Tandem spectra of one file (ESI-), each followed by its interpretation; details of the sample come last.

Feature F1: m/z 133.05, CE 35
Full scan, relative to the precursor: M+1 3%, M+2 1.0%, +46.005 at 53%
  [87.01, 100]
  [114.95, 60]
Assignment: Ion formula C5H9O4-; adduct and structure open. A better scan would help confirm this. Observed at 8.7 min.

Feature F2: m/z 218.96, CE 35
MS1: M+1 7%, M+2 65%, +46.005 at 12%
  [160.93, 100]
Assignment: Ion formula probably C8H5Cl2O3-. A better scan would help confirm this. Observed at 8.7 min.

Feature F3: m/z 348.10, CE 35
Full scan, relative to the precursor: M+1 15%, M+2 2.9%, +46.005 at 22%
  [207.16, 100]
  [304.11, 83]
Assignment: Ion formula probably C16H18N3O4S-. A better scan would help confirm this. Observed at 8.7 min.

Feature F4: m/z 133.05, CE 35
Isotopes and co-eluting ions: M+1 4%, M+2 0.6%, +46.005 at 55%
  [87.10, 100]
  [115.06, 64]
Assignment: Ion formula C5H9O4-; adduct and structure open. A better scan would help confirm this. Observed at 8.7 min.

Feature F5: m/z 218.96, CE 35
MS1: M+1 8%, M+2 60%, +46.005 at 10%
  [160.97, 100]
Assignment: Ion formula probably C8H5Cl2O3-. A better scan would help confirm this. Observed at 8.7 min.

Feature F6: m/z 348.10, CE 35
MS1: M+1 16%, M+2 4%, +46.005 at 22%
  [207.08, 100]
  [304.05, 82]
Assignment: [M-H]- of C16H19N3O4S; a weak lead is Ampicillin, CC1(C)SC2C(NC(=O)C(N)c3ccccc3)C(=O)N2C1C(=O)O or something close to it. A better scan would help confirm this. Observed at 8.7 min.
Possible structures for C16H19N3O4S [M-H]- (probability): Ampicillin, CC1(C)SC2C(NC(=O)C(N)c3ccccc3)C(=O)N2C1C(=O)O 0.56 | CC1(C)SC2CN(NC(=O)Cc3ccccc3)C(=O)N2C1C(=O)O 0.06 | Penicillin T, CC1(C)SC2C(NC(=O)Cc3ccc(N)cc3)C(=O)N2C1C(=O)O 0.06 | cephradine, CC1=C(C(=O)O)N2C(=O)C(NC(=O)C(N)C3=CCC=CC3)C2SC1 0.04 | other 0.28

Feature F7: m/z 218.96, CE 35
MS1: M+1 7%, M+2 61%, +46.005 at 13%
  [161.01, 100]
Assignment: Ion formula probably C8H5Cl2O3-. A better scan would help confirm this. Observed at 8.7 min.

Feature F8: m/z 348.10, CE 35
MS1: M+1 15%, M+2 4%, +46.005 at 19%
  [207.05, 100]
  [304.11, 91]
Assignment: [M-H]- of C16H19N3O4S; a weak lead is Ampicillin, CC1(C)SC2C(NC(=O)C(N)c3ccccc3)C(=O)N2C1C(=O)O or something close to it. A better scan would help confirm this. Observed at 8.7 min.
Possible structures for C16H19N3O4S [M-H]- (probability): Ampicillin, CC1(C)SC2C(NC(=O)C(N)c3ccccc3)C(=O)N2C1C(=O)O 0.56 | CC1(C)SC2CN(NC(=O)Cc3ccccc3)C(=O)N2C1C(=O)O 0.06 | Penicillin T, CC1(C)SC2C(NC(=O)Cc3ccc(N)cc3)C(=O)N2C1C(=O)O 0.06 | cephradine, CC1=C(C(=O)O)N2C(=O)C(NC(=O)C(N)C3=CCC=CC3)C2SC1 0.04 | other 0.28

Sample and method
Listed for the study as a whole: Jatropha curcas, blank sample
Acquired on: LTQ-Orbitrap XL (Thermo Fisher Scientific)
Sample metadata: tissue: fruit; isolate: KDRI2022_SE15_JC0001; organism: Jatropha curcas; dev stage: stage 1 (female flower-buds)
Data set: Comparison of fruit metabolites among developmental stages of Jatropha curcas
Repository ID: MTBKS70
